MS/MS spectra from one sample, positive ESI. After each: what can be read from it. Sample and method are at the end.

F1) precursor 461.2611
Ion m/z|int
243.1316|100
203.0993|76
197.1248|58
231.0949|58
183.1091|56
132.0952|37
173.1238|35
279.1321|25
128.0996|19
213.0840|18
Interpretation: Ion formula C20H37N4O8+; adduct and structure open. A better scan would help confirm this. It comes off at 213 s.

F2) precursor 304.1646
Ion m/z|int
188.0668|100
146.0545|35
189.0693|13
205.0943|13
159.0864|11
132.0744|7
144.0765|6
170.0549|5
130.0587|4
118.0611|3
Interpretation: Ion formula C16H22N3O3+; adduct and structure open. A better scan would help confirm this. Some main peaks are unassigned, so the spectrum may be mixed. It comes off at 221 s.

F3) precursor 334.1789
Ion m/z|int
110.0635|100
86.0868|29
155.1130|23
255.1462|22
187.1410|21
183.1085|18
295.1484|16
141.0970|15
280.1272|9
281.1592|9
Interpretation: Ion formula C14H28N3O4S+; adduct and structure open. A better scan would help confirm this. It comes off at 204 s.

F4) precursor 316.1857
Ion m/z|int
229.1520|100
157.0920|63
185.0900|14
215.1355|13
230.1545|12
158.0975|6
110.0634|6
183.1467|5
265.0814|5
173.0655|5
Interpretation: Best ion formula, uncertain: C14H26N3O5+. A better scan would help confirm this. Some main peaks are unassigned, so the spectrum may be mixed. It comes off at 193 s.

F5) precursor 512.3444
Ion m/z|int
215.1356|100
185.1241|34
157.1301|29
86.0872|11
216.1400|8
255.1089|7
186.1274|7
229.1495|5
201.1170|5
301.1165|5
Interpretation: Best ion formula, uncertain: C25H46N5O6+. A better scan would help confirm this. It comes off at 256 s.

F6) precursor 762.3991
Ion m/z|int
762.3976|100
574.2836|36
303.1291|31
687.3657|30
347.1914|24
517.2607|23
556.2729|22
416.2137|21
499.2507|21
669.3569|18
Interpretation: Precursor loses C2H5NO2 to 687.3657. No confident formula. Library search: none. It comes off at 212 s.

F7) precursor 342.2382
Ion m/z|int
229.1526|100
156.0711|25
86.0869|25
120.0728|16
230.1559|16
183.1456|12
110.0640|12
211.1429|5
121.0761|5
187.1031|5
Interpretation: Best ion formula, uncertain: C17H32N3O4+. It comes off at 236 s.

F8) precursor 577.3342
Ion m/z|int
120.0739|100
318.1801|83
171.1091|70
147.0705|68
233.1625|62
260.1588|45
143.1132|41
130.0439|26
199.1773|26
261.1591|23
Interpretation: Best ion formula, uncertain: C28H45N6O7+. It comes off at 235 s.

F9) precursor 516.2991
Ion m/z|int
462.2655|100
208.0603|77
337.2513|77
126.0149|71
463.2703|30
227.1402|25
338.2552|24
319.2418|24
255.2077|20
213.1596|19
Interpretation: Tentatively Taurocholic acid, CC(CCC(=O)NCCS(=O)(=O)O)C1CCC2C3C(O)CC4CC(O)CCC4(C)C3CC(O)C12C or a related isomer (C26H45NO7S, [M+H]+). Likely class: Steroids and steroid derivatives. It comes off at 299 s.
Assigned peaks: m/z 208.0603 C10H10NO4+; m/z 319.2418 C24H31+; m/z 337.2513 C24H33O+; m/z 462.2655 C26H40NO4S+ loss of 3 H2O

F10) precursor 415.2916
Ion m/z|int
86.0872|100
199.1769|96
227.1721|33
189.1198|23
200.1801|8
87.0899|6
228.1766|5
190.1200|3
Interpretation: Ion formula C20H39N4O5+; adduct and structure open. A better scan would help confirm this. Some main peaks are unassigned, so the spectrum may be mixed. It comes off at 244 s.

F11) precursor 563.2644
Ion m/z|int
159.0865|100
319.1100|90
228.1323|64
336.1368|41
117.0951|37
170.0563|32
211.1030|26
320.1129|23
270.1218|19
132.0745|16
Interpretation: Ion C26H39N6O6S+, likely [M+H]+ of C26H38N6O6S; structure open. It comes off at 245 s.
Candidates for C26H38N6O6S [M+H]+, with the chance of each: 23% CSCCC(NC(=O)C(Cc1c[nH]c2ccccc12)NC(=O)C(CCC(N)=O)NC(=O)C(N)C(C)C)C(=O)O (in silico); 77% none of these
Assigned peaks: m/z 170.0563 C6H8N3O3+; m/z 211.1030 C5H15N4O5+; m/z 228.1323 C8H16N6O2+•; m/z 270.1218 C7H20N5O4S+

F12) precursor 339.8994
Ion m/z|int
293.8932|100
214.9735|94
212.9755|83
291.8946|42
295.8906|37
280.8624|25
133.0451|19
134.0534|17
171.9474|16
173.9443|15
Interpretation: Likely inorganic or metal-containing ion. It comes off at 200 s.

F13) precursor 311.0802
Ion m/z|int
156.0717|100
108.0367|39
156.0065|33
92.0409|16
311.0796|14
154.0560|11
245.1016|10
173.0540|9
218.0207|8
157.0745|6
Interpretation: [M+H]+ of C12H14N4O4S; probably Sulfadimethoxine, COc1cc(NS(=O)(=O)c2ccc(N)cc2)nc(OC)n1 or a near isomer. It comes off at 283 s.
Candidates for C12H14N4O4S [M+H]+, with the chance of each: 24% Sulfadimethoxine, COc1cc(NS(=O)(=O)c2ccc(N)cc2)nc(OC)n1; 11% Sulfadoxine, COc1ncnc(NS(=O)(=O)c2ccc(N)cc2)c1OC; 3% sulphamoprine, COc1cc(OC)nc(NS(=O)(=O)c2ccc(N)cc2)n1; 62% none of these
Assigned peaks: m/z 154.0560 C7H10N2S+•; m/z 311.0796 C12H15N4O4S+ (precursor)

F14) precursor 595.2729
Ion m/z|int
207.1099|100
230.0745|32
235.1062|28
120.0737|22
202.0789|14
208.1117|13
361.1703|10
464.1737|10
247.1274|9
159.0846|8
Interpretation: Best ion formula, uncertain: C26H44KN4O9+. This ion alone may not settle the call. It comes off at 231 s.
Assigned peaks: m/z 361.1703 C14H25N4O7+

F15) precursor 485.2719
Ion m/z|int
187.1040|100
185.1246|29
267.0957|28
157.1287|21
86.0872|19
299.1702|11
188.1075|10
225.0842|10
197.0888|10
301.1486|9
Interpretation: Ion C21H37N6O7+, likely [M+H]+ of C21H36N6O7; structure open. It comes off at 187 s.

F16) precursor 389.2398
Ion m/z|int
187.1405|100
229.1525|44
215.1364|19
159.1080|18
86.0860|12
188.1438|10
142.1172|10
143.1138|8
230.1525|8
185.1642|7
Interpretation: Ion formula C17H33N4O6+; adduct and structure open. A better scan would help confirm this. Some main peaks are unassigned, so the spectrum may be mixed. It comes off at 203 s.

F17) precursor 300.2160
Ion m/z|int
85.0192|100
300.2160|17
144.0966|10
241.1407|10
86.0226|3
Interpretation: Best ion formula, uncertain: C16H30NO4+. A better scan would help confirm this. Some main peaks are unassigned, so the spectrum may be mixed. It comes off at 277 s.

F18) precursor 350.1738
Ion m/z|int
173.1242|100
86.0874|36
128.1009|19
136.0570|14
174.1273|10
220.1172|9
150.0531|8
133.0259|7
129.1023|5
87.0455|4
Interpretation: Ion C14H28N3O5S+, likely [M+H]+ of C14H27N3O5S; structure open. A better scan would help confirm this. It comes off at 210 s.
Candidates for C14H27N3O5S [M+H]+, with the chance of each: 10% Ser-Ile-Met, CCC(C)C(NC(=O)C(N)CO)C(=O)NC(CCSC)C(=O)O; 6% Ser-Leu-Met, CSCCC(NC(=O)C(CC(C)C)NC(=O)C(N)CO)C(=O)O; 84% none of these
Assigned peaks: m/z 220.1172 C9H18NO5+

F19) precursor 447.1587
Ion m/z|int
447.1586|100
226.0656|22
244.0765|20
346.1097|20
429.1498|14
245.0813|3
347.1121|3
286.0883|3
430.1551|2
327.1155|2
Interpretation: Ion formula C16H28N2NaO11+; adduct and structure open. It comes off at 39 s.

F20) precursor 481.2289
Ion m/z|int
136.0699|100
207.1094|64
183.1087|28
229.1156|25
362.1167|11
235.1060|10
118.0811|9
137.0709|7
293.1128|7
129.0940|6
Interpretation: Ion formula C22H33N4O8+; adduct and structure open. A better scan would help confirm this. It comes off at 210 s.

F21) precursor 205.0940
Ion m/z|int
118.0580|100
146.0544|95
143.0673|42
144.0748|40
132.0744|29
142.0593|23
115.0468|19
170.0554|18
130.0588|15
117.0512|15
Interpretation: No confident formula. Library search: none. It comes off at 162 s.

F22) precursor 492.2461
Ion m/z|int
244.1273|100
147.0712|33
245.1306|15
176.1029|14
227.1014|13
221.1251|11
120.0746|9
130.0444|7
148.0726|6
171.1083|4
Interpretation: Best ion formula, uncertain: C23H34N5O7+. A better scan would help confirm this. It comes off at 184 s.

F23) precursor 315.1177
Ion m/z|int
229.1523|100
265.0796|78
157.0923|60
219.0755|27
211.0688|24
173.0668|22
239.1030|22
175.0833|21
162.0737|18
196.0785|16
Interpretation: Best ion formula, uncertain: C13H19N2O7+. A better scan would help confirm this. It comes off at 190 s.

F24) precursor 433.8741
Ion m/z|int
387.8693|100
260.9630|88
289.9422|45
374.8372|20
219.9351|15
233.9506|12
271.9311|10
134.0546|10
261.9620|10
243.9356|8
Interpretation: Ion formula C14H10BrClNO2S3+; adduct and structure open. It comes off at 223 s.

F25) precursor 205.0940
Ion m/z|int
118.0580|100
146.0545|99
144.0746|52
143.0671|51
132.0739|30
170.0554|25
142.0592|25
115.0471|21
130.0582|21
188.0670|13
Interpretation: Precursor loses NH3 to 188.0670. No confident formula. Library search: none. It comes off at 159 s.

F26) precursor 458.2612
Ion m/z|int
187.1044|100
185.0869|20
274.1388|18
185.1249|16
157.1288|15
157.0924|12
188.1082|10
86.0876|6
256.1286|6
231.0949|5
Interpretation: Ion formula C20H36N5O7+; adduct and structure open. A better scan would help confirm this. It comes off at 192 s.

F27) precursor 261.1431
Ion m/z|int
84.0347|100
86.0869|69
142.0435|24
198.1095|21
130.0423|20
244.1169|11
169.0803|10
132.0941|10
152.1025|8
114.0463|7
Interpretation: Best ion formula, uncertain: C11H21N2O5+. A better scan would help confirm this. Some main peaks are unassigned, so the spectrum may be mixed. It comes off at 178 s.

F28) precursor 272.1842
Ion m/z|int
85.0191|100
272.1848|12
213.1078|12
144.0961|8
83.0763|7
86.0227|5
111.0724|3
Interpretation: Best ion formula, uncertain: C14H26NO4+. A better scan would help confirm this. Some main peaks are unassigned, so the spectrum may be mixed. It comes off at 241 s.

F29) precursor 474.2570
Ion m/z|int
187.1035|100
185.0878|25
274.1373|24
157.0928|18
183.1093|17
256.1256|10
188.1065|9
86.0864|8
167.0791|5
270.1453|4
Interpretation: Ion C20H36N5O8+, likely [M+H]+ of C20H35N5O8; structure open. It comes off at 186 s.

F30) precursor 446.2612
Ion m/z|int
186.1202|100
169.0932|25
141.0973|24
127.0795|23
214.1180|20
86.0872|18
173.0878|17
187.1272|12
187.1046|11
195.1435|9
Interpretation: Ion formula C19H36N5O7+; adduct and structure open. A better scan would help confirm this. It comes off at 202 s.

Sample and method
Organism or sample type: Kyphosus vaigiensis
MS platform: maXis
Preparation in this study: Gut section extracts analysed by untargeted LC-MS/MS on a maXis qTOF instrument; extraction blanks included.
Setting: farmed
Treatment: Gracilaria diet
Material: gut (foregut or midgut)
Data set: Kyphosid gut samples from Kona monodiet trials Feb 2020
